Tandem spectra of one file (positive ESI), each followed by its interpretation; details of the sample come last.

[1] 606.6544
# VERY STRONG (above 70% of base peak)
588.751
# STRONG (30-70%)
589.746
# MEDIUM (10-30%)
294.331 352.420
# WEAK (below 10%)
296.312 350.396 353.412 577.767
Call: Reads as inorganic or metal-containing ion. A better scan would help confirm this. It comes off at 71.4 min.

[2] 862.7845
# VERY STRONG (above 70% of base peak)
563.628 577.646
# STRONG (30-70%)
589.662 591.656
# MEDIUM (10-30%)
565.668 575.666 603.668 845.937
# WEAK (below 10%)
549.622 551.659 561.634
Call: Best ion formula, uncertain: C54H104NO6+. A better scan would help confirm this. It comes off at 70.9 min.

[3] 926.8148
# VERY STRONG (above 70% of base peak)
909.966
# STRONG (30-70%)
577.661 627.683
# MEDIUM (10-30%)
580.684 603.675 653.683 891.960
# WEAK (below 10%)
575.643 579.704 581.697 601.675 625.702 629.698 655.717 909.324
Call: The ion is C59H108NO6+. A better scan would help confirm this. It comes off at 70.9 min.

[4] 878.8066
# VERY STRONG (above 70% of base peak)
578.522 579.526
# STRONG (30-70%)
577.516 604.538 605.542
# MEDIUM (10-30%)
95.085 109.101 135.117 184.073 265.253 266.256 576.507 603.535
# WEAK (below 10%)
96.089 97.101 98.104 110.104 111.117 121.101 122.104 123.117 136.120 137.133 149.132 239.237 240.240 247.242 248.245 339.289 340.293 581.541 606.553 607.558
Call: Best ion formula, uncertain: C55H106NO6+. The selected precursor is its M+2 isotope peak. It comes off at 71.3 min.

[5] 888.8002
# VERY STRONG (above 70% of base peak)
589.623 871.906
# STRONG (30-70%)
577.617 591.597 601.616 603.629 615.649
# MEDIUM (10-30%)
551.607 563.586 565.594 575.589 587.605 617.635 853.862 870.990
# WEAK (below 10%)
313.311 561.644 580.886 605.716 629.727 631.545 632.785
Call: Best ion formula, uncertain: C56H106NO6+. It comes off at 71.1 min.

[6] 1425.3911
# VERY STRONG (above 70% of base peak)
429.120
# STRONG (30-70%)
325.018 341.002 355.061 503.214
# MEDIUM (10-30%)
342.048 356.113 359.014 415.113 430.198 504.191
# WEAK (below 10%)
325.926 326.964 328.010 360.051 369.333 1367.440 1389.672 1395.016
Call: Reads as siloxane background ion. A better scan would help confirm this. It comes off at 70.8 min.

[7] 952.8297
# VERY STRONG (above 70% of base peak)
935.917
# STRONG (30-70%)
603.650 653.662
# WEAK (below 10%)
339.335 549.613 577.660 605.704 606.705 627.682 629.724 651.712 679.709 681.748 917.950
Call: Best ion formula, uncertain: C61H110NO6+. Much of the strong signal is not assigned to this ion. It comes off at 71.1 min.

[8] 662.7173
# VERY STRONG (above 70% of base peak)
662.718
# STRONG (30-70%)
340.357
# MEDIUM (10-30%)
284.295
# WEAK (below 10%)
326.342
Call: Best ion formula, uncertain: C45H92NO+. It comes off at 70.8 min.
Structure candidates for C45H91NO [M+H]+, most likely first: 17% CCCCCCCCCCCCCCCCCCCCCCCNC(=O)CCCCCCCCCCCCCCCCCCCCC (in silico) | 83% other
Peak assignments: 284.295 C18H38NO+ | 326.342 C21H44NO+ | 340.357 C22H46NO+ | 662.718 C45H92NO+ (precursor)

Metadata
Organism: Homo sapiens
Acquired on: LTQ Orbitrap Velos
Preparation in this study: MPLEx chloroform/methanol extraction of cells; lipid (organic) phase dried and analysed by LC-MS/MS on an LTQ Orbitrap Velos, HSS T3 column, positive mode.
This injection: time: 12 h; treatment: icMERS-CoV infection; material: primary lung fibroblasts; method: lipidomics LC-MS/MS, positive mode, HSS T3, LTQ Orbitrap Velos
Project: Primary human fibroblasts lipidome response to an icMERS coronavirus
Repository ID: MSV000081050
